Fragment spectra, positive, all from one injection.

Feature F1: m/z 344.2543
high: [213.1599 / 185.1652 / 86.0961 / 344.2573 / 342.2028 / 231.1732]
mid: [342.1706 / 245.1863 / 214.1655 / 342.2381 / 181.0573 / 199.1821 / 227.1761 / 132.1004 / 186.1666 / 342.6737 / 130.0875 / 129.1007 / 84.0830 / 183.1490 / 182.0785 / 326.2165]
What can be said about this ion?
Tentatively Ile-Val-Leu, CCC(C)C(N)C(=O)NC(C(=O)NC(CC(C)C)C(=O)O)C(C)C or a related isomer (C17H33N3O4, [M+H]+). Likely class: Polypeptides. Confidence 0.50. It comes off at 2.5 min.
Fragment ions: 86.0961 C5H12N+ | 130.0875 C6H12NO2+ | 183.1490 C10H19N2O+ | 185.1652 C10H21N2O+ | 199.1821 C11H23N2O+ | 213.1599 C11H21N2O2+ | 227.1761 C12H23N2O2+ | 245.1863 C12H25N2O3+ (loss of C5H9NO) | 344.2573 C17H34N3O4+ (precursor)

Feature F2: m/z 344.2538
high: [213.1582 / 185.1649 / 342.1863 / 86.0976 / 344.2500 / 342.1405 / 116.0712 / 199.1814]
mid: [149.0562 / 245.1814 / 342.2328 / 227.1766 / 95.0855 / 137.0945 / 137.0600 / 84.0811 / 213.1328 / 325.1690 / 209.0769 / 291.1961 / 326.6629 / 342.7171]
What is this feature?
The ion is C17H34N3O4+. This scan alone may not settle the call. It comes off at 2.6 min.

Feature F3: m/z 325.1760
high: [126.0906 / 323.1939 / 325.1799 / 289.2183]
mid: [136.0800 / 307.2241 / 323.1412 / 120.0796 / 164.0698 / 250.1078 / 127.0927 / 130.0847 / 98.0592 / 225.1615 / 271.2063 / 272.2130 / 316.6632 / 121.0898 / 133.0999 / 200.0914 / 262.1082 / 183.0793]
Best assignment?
Tentative composition C16H25N2O5+. The call may need more than this one scan. Confidence 0.71. It comes off at 2.6 min.
Fragment ions: 98.0592 C5H8NO+ | 121.0898 C8H11N+• | 126.0906 C7H12NO+ | 164.0698 C9H10NO2+ | 200.0914 C9H14NO4+ | 225.1615 C12H21N2O2+ | 250.1078 C13H16NO4+ (loss of C3H9NO) | 262.1082 C14H16NO4+ (loss of C2H9NO) | 325.1799 C16H25N2O5+ (precursor)

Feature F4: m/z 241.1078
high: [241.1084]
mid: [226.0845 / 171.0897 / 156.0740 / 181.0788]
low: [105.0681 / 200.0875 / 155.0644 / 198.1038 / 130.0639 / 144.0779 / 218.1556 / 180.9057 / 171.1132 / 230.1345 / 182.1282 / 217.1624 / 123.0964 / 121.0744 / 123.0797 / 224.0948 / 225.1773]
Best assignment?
Tentatively CN1C(=N)N=C(Cc2c[nH]c3ccccc23)C1=O (C13H12N4O, [M+H]+). It comes off at 2.6 min.

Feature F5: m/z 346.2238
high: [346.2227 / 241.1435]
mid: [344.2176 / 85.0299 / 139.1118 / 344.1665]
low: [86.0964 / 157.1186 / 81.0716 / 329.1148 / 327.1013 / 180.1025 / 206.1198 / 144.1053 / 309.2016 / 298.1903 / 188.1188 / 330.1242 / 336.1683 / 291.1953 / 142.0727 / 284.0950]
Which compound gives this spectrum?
Tentative composition C17H32NO6+. The call may need more than this one scan. Confidence 0.69. It comes off at 2.7 min.
Fragment ions: 139.1118 C9H15O+ | 180.1025 C10H14NO2+ | 241.1435 C13H21O4+ | 346.2227 C17H32NO6+ (precursor)

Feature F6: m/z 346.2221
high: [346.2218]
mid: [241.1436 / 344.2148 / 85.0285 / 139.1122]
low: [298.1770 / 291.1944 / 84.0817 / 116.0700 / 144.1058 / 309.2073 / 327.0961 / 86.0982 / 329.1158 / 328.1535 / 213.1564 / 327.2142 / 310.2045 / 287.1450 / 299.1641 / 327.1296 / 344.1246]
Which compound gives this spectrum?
Low-mass fragments fit 116.0700 C5H10NO2+, 85.0285 C4H5O2+, 84.0817 C5H10N+. It comes off at 2.7 min.

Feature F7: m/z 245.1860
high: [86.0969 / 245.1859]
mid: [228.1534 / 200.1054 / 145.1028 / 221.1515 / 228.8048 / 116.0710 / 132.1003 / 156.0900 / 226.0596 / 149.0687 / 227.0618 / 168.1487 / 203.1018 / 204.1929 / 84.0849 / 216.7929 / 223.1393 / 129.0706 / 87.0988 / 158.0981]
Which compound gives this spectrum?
Tentatively Leucylleucine, CC(C)CC(N)C(=O)NC(CC(C)C)C(=O)O or a related isomer (C12H24N2O3, [M+H]+). Likely class: Carboxylic acids and derivatives. Confidence 0.55. It comes off at 2.7 min.
Ranked candidates for C12H24N2O3 [M+H]+: Leucylleucine, CC(C)CC(N)C(=O)NC(CC(C)C)C(=O)O, p=8% | H-Leu-Ile-OH, CCC(C)C(NC(=O)C(N)CC(C)C)C(=O)O, p=5% | not listed, p=87%
Fragment ions: 86.0969 C5H12N+ | 116.0710 C5H10NO2+ | 129.0706 C10H9+ | 245.1859 C12H25N2O3+ (precursor)

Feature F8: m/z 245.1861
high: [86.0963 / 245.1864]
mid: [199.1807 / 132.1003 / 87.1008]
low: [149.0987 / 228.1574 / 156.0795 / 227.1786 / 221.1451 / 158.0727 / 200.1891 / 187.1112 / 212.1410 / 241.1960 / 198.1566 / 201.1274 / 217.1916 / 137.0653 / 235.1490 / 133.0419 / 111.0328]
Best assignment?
Likely formula C12H24N2O3 ([M+H]+, ion C12H25N2O3+). Likely class: Carboxylic acids and derivatives. This scan alone may not settle the call. Confidence 0.84. It comes off at 2.7 min.
Ranked candidates for C12H24N2O3 [M+H]+: Leucylleucine, CC(C)CC(N)C(=O)NC(CC(C)C)C(=O)O, p=8% | H-Leu-Ile-OH, CCC(C)C(NC(=O)C(N)CC(C)C)C(=O)O, p=4% | not listed, p=88%
Fragment ions: 86.0963 C5H12N+ | 199.1807 C11H23N2O+ (loss of CH2O2) | 245.1864 C12H25N2O3+ (precursor)

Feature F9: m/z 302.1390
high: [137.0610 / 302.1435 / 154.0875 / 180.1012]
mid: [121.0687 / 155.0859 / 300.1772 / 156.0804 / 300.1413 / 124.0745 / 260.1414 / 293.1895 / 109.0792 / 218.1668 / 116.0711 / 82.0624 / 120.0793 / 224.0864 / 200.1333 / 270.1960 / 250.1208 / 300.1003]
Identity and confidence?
Likely formula C17H19NO4 ([M+H]+, ion C17H20NO4+). Confidence 0.84. It comes off at 2.7 min.
Ranked candidates for C17H19NO4 [M+H]+: COc1ccc(CC(=O)NCCc2ccc(O)c(O)c2)cc1, p=15% | not listed, p=85%
Fragment ions: 116.0711 C5H10NO2+ | 137.0610 C8H9O2+ | 154.0875 C8H12NO2+ | 155.0859 C12H11+ | 156.0804 C11H10N+ | 180.1012 C10H14NO2+

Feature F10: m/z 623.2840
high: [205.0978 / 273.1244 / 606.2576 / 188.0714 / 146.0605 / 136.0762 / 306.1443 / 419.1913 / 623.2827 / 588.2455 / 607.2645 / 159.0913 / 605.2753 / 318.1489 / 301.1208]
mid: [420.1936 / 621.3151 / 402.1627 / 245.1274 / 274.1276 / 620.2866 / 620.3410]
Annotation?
Neutral losses: NH3 to 606.2576, H2O to 605.2753, H2O + NH3 to 588.2455. Ranked ion formulas (unconfirmed): C30H43N2O12+ 0.20. It comes off at 2.7 min.

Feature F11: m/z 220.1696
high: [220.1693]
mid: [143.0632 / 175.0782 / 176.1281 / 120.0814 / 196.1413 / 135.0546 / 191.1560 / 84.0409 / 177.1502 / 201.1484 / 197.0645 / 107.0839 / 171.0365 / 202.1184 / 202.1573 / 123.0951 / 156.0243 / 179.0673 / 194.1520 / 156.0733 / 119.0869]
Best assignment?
Tentative composition C14H22NO+. It comes off at 2.7 min.

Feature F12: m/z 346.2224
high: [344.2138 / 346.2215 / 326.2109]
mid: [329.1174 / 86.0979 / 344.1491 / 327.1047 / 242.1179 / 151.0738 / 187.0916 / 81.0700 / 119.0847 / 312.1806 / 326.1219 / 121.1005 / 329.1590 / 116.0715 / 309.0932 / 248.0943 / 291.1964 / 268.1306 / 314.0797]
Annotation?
Tentative composition C17H32NO6+. The call may need more than this one scan. It comes off at 2.8 min.

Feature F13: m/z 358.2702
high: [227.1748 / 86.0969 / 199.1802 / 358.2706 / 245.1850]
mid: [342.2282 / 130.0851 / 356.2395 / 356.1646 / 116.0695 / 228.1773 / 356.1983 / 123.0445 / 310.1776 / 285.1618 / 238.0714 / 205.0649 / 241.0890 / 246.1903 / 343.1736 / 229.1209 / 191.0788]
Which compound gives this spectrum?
Tentative composition C18H36N3O4+. This scan alone may not settle the call. Confidence 0.84. It comes off at 2.8 min.
Ranked candidates for C18H35N3O4 [M+H]+: Leu-leu-leu, CC(C)CC(N)C(=O)NC(CC(C)C)C(=O)NC(CC(C)C)C(=O)O, p=13% | Ile-Ile-Ile, CCC(C)C(N)C(=O)NC(C(=O)NC(C(=O)O)C(C)CC)C(C)CC, p=6% | Ile-Leu-Leu, CCC(C)C(N)C(=O)NC(CC(C)C)C(=O)NC(CC(C)C)C(=O)O, p=5% | Leu-Ile-Ile, CCC(C)C(NC(=O)C(NC(=O)C(N)CC(C)C)C(C)CC)C(=O)O, p=4% | Leu-Leu-Ile, CCC(C)C(NC(=O)C(CC(C)C)NC(=O)C(N)CC(C)C)C(=O)O, p=4% | not listed, p=68%
Fragment ions: 86.0969 C5H12N+ | 123.0445 C7H7O2+ | 199.1802 C11H23N2O+ | 227.1748 C12H23N2O2+ | 245.1850 C12H25N2O3+ | 358.2706 C18H36N3O4+ (precursor)

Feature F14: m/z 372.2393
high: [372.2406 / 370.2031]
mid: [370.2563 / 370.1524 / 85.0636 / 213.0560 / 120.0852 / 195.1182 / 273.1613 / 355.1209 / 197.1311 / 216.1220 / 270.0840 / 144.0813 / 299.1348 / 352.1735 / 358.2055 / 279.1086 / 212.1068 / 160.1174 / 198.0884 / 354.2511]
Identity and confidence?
Low-mass fragments fit 144.0813 C10H10N+. It comes off at 2.8 min.

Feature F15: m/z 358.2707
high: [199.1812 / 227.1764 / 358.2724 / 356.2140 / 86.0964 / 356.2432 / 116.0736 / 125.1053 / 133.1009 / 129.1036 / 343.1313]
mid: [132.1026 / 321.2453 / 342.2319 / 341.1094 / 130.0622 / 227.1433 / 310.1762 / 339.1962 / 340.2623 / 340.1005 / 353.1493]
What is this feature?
Tentative composition C18H36N3O4+. It comes off at 2.8 min.

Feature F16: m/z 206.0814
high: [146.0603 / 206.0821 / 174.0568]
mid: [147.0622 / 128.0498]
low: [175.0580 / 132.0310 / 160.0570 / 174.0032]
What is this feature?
Tentative composition C11H12NO3+. This scan alone may not settle the call. Confidence 0.79. It comes off at 2.8 min.
Fragment ions: 128.0498 C9H6N+ (loss of C2H6O3) | 146.0603 C9H8NO+ (loss of C2H4O2) | 206.0821 C11H12NO3+ (precursor)

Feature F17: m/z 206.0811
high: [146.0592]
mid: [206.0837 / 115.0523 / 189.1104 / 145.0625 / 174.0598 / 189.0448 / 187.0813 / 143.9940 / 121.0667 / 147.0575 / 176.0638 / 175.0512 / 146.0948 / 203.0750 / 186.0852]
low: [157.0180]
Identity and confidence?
Likely formula C11H11NO3 ([M+H]+, ion C11H12NO3+). Confidence 0.72. It comes off at 2.9 min.
Fragment ions: 146.0592 C9H8NO+ (loss of C2H4O2) | 206.0837 C11H12NO3+ (precursor)

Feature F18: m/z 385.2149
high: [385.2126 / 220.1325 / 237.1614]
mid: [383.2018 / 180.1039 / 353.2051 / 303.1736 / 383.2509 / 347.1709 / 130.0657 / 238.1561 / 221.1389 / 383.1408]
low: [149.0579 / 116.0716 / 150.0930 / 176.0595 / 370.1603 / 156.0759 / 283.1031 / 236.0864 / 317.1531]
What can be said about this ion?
Tentative composition C22H29N2O4+. This scan alone may not settle the call. Confidence 0.80. It comes off at 2.9 min.
Fragment ions: 116.0716 C5H10NO2+ | 130.0657 C9H8N+ | 220.1325 C13H18NO2+ | 237.1614 C13H21N2O2+ | 238.1561 C14H22O3+• | 385.2126 C22H29N2O4+ (precursor)

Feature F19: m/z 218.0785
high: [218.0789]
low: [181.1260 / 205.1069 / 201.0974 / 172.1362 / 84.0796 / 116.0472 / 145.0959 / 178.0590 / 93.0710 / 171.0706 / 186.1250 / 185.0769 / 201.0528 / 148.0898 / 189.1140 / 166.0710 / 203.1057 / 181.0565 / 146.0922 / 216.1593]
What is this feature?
The ion is C10H13NNaO3+. Another ion of the same compound would help confirm this. It comes off at 2.9 min.

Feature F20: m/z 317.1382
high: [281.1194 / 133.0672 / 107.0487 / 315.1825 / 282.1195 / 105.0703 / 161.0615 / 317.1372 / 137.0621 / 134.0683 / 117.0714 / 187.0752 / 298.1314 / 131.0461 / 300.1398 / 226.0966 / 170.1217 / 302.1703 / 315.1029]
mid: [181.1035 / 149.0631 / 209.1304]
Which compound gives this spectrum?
Likely formula C18H20O5 ([M+H]+, ion C18H21O5+). Some main peaks are unassigned, so the spectrum may be mixed. It comes off at 2.9 min.

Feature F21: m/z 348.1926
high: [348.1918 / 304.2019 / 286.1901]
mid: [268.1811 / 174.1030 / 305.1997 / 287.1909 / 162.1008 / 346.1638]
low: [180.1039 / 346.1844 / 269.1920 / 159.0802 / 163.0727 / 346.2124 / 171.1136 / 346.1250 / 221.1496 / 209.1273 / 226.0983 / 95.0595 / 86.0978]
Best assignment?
Tentative composition C18H26N3O4+. Confidence 0.60. It comes off at 2.9 min.
Fragment ions: 86.0978 C5H12N+ | 95.0595 C5H7N2+ | 159.0802 C11H11O+ | 163.0727 C5H11N2O4+ | 171.1136 C8H15N2O2+ | 174.1030 C10H12N3+ | 209.1273 C11H17N2O2+ | 221.1496 C9H21N2O4+ | 268.1811 C17H22N3+ (loss of CH4O4) | 286.1901 C17H24N3O+ (loss of CH2O3) | 304.2019 C17H26N3O2+ (loss of CO2) | 348.1918 C18H26N3O4+ (precursor)

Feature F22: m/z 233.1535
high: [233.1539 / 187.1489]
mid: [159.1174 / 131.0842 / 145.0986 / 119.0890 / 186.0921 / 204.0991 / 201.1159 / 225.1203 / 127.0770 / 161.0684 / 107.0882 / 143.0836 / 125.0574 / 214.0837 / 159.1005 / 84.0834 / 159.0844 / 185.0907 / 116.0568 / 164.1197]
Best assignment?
The ion is C15H21O2+. It comes off at 2.9 min.

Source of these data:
Species: Mus musculus
Acquired on: maXis
Run details: treatment: saline, Streptococcus; material: cecum
Project: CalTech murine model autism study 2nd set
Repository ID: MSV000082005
